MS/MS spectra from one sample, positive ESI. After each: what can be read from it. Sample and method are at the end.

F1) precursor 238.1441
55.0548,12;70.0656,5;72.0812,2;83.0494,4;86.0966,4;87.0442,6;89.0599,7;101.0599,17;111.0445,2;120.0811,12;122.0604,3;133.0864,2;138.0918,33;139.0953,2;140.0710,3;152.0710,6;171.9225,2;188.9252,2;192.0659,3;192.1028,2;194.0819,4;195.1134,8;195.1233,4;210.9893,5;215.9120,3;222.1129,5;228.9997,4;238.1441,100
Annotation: Ion C13H20NO3+, likely [M+H]+ of C13H19NO3; structure open. (p = 0.72). tR 31 s.

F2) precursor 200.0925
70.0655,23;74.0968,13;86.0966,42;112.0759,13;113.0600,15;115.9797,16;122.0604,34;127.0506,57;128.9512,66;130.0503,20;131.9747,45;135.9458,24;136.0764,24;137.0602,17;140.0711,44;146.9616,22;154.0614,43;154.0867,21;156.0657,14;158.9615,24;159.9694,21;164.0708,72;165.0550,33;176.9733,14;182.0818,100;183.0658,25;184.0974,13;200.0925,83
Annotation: Neutral losses: H2O to 182.0818, H2O + NH3 to 165.0550, 2 H2O to 164.0708, C2H4O2 to 140.0711. Ion C9H14NO4+, likely [M+H]+ of C9H13NO4; structure open. (p = 0.74). tR 32 s.

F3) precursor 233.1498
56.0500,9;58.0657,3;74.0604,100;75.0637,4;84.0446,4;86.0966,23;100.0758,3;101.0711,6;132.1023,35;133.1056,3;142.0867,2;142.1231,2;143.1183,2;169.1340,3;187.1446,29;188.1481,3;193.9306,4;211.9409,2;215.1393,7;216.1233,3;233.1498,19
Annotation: Neutral losses: CH2O2 to 187.1446. Ion C10H21N2O4+, likely [M+H]+ of C10H20N2O4; structure open. Likely class: Carboxylic acids and derivatives. (p = 0.98). tR 32 s.
Possible structures for C10H20N2O4 [M+H]+ (probability): Threonylleucine, CC(C)CC(NC(=O)C(N)C(C)O)C(=O)O, p=0.30; Thr-Ile, CCC(C)C(NC(=O)C(N)C(C)O)C(=O)O, p=0.10; other, p=0.60

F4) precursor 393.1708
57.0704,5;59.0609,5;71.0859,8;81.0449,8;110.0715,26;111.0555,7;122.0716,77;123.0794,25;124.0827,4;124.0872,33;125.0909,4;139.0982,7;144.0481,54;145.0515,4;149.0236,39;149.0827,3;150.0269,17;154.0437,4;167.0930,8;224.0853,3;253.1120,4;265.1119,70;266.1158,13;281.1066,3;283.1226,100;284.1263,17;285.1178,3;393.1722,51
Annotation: By mass alone: 167.0930 C7H11N4O+, 139.0982 C6H11N4+, 124.0872 C6H10N3+, 122.0716 C6H8N3+, 111.0555 C5H7N2O+, 110.0715 C5H8N3+, 81.0449 C4H5N2+, 71.0859 C5H11+. Ranked ion formulas (unconfirmed): C17H25N6O3S+ 0.24. tR 32 s.

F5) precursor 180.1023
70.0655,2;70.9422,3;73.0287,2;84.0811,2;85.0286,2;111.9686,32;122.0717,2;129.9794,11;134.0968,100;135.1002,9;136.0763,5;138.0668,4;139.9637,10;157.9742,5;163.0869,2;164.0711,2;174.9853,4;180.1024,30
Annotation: Neutral losses: CH2O2 to 134.0968. Ion C10H14NO2+, likely [M+H]+ of C10H13NO2; structure open. A better scan would help confirm this. (p = 0.91). tR 33 s.
Possible structures for C10H13NO2 [M+H]+ (probability): N-Methylphenylalanine, CNC(Cc1ccccc1)C(=O)O, p=0.10; other, p=0.90

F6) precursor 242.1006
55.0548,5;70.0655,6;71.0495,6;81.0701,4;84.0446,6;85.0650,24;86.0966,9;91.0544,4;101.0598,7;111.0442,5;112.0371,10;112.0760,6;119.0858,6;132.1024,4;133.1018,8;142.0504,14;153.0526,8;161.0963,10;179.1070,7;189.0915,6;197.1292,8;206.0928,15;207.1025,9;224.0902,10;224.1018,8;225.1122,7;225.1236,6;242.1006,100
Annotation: Neutral losses: H2O to 224.0902. Tentatively pantothenic acid, CC(C)(CO)C(O)C(=O)NCCC(=O)O (C9H17NO5, [M+Na]+). A better scan would help confirm this. (p = 0.52). tR 35 s.
Possible structures for C9H17NO5 [M+Na]+ (probability): pantothenic acid, CC(C)(CO)C(O)C(=O)NCCC(=O)O, p=0.52; other, p=0.48

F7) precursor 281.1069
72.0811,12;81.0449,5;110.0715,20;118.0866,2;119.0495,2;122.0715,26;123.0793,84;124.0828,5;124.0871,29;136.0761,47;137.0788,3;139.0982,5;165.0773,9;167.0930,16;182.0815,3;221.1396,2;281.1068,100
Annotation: Tentatively Cc1ncc(Cn2c(C)c(CCO)sc2=O)c(N)n1 (C12H16N4O2S, [M+H]+). (p = 0.51). tR 36 s.
Possible structures (probability): Cc1ncc(Cn2c(C)c(CCO)sc2=O)c(N)n1 as [M+H]+, p=0.51; Cc1ncc(C[n+]2csc(CCOO)c2C)c(N)n1 as [M]+, p=0.06; CC1=C(CCO)S(=O)C=[N+]1Cc1cnc(C)nc1N as [M]+, p=0.04; Cc1ncc(C[n+]2csc(C(O)CO)c2C)c(N)n1 as [M]+, p=0.03; other, p=0.36

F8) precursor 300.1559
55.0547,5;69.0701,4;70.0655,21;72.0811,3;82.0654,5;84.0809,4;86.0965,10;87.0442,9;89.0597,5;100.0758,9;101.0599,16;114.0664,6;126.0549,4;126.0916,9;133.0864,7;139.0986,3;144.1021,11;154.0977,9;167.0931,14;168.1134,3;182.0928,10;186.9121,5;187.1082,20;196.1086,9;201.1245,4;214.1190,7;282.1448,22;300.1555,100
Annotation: Neutral losses: H2O to 282.1448, C5H8O4 to 168.1134, C6H10O4 to 154.0977. Ion formula probably C13H22N3O5+. A better scan would help confirm this. (p = 0.73). tR 38 s.
